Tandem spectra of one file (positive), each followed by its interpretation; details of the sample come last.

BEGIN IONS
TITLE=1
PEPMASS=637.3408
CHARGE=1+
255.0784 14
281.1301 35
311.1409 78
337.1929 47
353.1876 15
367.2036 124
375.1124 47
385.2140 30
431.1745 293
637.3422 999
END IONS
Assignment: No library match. Formula candidates: C34H55O7P2+ 0.60. If right, neutral C34H54O7P2, [M+H]+. If C34H55O7P2+: fragment formulas: 431.1745 C20H33O6P2+, 375.1124 C16H25O6P2+, 367.2036 C20H32O4P+, 353.1876 C19H30O4P+, 337.1929 C19H30O3P+, 311.1409 C16H24O4P+, 281.1301 C15H22O3P+, 255.0784 C12H16O4P+. RT = 932 s

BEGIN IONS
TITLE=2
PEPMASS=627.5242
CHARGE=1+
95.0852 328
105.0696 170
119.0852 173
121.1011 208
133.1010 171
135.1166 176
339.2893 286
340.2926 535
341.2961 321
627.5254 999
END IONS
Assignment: Tentative composition C41H69O4+. The selected precursor is its M+2 isotope peak. RT = 912 s

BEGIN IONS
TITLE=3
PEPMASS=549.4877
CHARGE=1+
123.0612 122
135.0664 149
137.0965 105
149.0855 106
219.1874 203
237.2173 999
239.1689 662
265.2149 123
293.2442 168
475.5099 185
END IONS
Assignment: Composition C35H65O4+; not identified further. This scan alone may not settle the call. RT = 882 s

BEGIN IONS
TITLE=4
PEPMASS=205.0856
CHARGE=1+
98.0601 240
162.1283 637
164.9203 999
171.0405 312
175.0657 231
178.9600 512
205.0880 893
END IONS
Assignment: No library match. No confident formula. Low-mass fragments fit 98.0601 C5H8NO+. RT = 864 s

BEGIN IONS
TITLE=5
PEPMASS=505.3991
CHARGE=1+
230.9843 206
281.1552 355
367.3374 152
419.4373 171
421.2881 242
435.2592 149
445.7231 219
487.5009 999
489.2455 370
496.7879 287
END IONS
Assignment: Tentative composition C30H53N2O4+. This scan alone may not settle the call. Much of the strong signal is not assigned to this ion. RT = 905 s

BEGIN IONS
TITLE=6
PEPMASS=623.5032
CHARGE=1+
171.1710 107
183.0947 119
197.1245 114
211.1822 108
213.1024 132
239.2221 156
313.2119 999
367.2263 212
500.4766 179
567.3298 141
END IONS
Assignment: Composition C41H67O4+; not identified further. This scan alone may not settle the call. Much of the strong signal is not assigned to this ion. RT = 880 s

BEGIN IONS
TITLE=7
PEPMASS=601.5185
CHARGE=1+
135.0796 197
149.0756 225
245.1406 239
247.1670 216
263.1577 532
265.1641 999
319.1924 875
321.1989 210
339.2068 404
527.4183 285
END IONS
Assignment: Tentative composition C39H69O4+. This scan alone may not settle the call. RT = 931 s

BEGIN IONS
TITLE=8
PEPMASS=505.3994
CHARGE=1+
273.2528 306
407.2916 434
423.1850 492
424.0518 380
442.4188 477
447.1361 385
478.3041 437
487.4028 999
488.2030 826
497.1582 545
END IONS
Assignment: Tentative composition C30H53N2O4+. This scan alone may not settle the call. RT = 895 s

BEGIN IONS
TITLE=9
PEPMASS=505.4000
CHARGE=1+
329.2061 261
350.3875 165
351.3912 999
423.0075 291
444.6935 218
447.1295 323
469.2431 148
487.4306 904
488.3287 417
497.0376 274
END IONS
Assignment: Tentative composition C30H53N2O4+. This scan alone may not settle the call. Much of the strong signal is not assigned to this ion. RT = 885 s

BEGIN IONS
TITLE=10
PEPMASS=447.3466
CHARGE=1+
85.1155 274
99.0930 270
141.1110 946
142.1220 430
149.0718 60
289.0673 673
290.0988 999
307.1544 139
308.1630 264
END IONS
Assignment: Tentative composition C28H47O4+. This scan alone may not settle the call. Much of the strong signal is not assigned to this ion. RT = 930 s

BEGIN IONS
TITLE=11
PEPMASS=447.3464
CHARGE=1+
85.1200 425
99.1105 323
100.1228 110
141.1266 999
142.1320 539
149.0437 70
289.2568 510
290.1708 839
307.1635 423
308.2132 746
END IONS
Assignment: Tentative composition C28H47O4+. Much of the strong signal is not assigned to this ion. RT = 899 s

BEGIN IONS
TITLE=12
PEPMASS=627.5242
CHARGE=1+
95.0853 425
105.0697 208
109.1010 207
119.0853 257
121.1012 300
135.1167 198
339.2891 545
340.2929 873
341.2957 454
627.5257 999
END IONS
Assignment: Tentative composition C41H69O4+. Likely class: Glycerolipids. The selected precursor is its M+2 isotope peak. RT = 923 s

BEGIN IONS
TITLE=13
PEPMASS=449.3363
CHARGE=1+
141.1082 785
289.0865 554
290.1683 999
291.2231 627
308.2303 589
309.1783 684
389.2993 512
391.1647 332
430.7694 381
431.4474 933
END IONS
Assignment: Tentative composition C26H45N2O4+. This scan alone may not settle the call. Much of the strong signal is not assigned to this ion. RT = 878 s

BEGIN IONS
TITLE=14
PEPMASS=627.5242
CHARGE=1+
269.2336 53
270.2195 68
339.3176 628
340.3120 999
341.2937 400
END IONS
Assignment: Tentative composition C41H69O4+. The selected precursor is its M+2 isotope peak. RT = 912 s

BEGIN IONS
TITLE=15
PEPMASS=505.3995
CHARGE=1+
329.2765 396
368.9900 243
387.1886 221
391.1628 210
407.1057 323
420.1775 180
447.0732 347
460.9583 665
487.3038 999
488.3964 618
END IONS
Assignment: Tentative composition C30H53N2O4+. This scan alone may not settle the call. Much of the strong signal is not assigned to this ion. RT = 937 s

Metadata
Organism: Homo sapiens
Acquired on: LTQ Orbitrap Velos
Time: 24 h post infection
Strain: Huh7 cell line
Material: cultured cells (lipid extract)
Method: positive ion mode lipidomics, LC-MS/MS
Treatment: Zika virus infection
Study: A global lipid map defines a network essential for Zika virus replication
Keywords: lipidomics, Zika virus
Repository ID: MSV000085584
